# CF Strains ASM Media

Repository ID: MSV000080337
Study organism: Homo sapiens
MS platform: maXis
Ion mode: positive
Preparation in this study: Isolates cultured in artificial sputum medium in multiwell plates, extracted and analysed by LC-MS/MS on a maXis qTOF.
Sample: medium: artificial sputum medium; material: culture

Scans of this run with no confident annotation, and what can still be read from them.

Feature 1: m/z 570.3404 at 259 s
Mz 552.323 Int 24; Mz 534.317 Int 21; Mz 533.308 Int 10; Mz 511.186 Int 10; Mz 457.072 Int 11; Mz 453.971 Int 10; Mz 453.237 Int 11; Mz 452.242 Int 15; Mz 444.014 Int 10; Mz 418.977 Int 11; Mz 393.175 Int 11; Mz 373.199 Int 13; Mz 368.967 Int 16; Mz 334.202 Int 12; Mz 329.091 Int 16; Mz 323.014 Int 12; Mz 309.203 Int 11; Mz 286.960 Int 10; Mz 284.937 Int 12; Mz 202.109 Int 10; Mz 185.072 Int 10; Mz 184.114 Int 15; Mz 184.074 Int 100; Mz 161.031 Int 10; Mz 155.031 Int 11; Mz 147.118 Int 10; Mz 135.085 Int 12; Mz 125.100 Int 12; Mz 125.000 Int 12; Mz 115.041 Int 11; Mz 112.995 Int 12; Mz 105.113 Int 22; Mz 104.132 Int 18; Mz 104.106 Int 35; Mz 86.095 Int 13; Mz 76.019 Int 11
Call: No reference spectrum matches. No confident formula. Losses from the precursor: 2 H2O to 534.317. Low-mass fragments fit 105.113 C3H13N4+, 104.106 C5H14NO+. Possible markers: 104.106 (choline).

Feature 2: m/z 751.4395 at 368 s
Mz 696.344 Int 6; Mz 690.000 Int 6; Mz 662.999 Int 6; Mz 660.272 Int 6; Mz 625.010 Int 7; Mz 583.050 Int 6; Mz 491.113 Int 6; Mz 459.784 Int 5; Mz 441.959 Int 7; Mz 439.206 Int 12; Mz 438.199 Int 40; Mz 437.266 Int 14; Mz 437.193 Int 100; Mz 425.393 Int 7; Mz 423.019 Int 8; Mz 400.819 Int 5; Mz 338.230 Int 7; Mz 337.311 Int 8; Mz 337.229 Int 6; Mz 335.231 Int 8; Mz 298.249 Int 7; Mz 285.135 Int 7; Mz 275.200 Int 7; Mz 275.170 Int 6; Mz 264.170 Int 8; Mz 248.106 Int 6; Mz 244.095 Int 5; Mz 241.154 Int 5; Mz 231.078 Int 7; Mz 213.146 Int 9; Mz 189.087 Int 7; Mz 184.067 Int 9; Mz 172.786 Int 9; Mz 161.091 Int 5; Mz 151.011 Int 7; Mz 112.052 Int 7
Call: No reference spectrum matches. Candidate ion formulas, none certain: C35H59N8O10+ 0.12. Low-mass fragments fit 161.091 C6H13N2O3+.

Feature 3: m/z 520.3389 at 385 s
Mz 503.235 Int 6; Mz 489.137 Int 6; Mz 479.177 Int 5; Mz 465.345 Int 6; Mz 437.154 Int 5; Mz 422.258 Int 7; Mz 388.956 Int 5; Mz 377.037 Int 8; Mz 372.995 Int 7; Mz 369.154 Int 6; Mz 368.151 Int 5; Mz 345.899 Int 8; Mz 339.151 Int 7; Mz 337.280 Int 5; Mz 335.166 Int 7; Mz 331.229 Int 8; Mz 325.214 Int 7 "C15H34O5P+"; Mz 285.185 Int 6; Mz 279.045 Int 6; Mz 278.222 Int 5; Mz 261.157 Int 6; Mz 242.285 Int 5 "C16H36N+"; Mz 202.109 Int 8 "C9H16NO4+"; Mz 185.075 Int 13; Mz 184.074 Int 100 "C5H15NO4P+"; Mz 181.824 Int 8; Mz 138.126 Int 6 "C9H16N+"; Mz 138.091 Int 5 "C8H12NO+"; Mz 129.057 Int 9; Mz 126.006 Int 8; Mz 125.002 Int 9; Mz 124.937 Int 8; Mz 86.097 Int 18 "C5H12N+"; Mz 82.950 Int 12; Mz 69.013 Int 9; Mz 63.957 Int 8
Call: Tentatively the lipid LPC 18:2 (C26H50NO7P, [M+H]+). Estimated probability 0.58.
